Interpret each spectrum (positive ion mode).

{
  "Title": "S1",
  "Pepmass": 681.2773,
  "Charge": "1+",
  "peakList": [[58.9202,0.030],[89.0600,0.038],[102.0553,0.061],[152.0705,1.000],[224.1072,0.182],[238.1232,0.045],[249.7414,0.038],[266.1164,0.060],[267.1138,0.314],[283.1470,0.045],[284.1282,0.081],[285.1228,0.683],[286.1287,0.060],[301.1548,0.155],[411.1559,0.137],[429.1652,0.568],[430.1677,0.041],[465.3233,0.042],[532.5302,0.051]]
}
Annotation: Small ions: 152.0705 C8H10NO2+, 102.0553 C4H8NO2+. Observed at 185 s.

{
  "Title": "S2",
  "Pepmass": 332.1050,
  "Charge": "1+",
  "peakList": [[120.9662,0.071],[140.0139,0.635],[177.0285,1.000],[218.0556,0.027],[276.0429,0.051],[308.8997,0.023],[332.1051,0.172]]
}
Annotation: Tentative composition C12H24NNaO4PS+. (p = 0.52). Observed at 283 s.
Peaks: 332.1051 C12H24NNaO4PS+ (precursor); 276.0429 C8H16NNaO4PS+ (loss of C4H8); 177.0285 C4H11NaO4P+

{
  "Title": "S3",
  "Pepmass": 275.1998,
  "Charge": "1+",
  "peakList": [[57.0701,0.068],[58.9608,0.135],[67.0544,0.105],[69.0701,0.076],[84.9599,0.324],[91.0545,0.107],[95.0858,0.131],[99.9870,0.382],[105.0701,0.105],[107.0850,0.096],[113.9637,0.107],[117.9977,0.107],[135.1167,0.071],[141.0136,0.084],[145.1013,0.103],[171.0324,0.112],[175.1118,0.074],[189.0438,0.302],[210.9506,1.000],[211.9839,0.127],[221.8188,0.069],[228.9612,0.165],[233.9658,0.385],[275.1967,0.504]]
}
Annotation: Small ions: 145.1013 C11H13+, 135.1167 C10H15+, 107.0850 C8H11+, 105.0701 C8H9+, 95.0858 C7H11+, 91.0545 C7H7+, 69.0701 C5H9+, 67.0544 C5H7+, 57.0701 C4H9+. Observed at 291 s.

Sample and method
Organism or sample type: Mus musculus
Mass spectrometer: Q Exactive
Method: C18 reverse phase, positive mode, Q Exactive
Strain: C57BL/6N
Material: serum
Extract: methanol-water (4:1)
Treatment: sleep deprivation
Title: ONR Primary - plasma
Keywords: sleep, GNPS, plasma, metabolomics
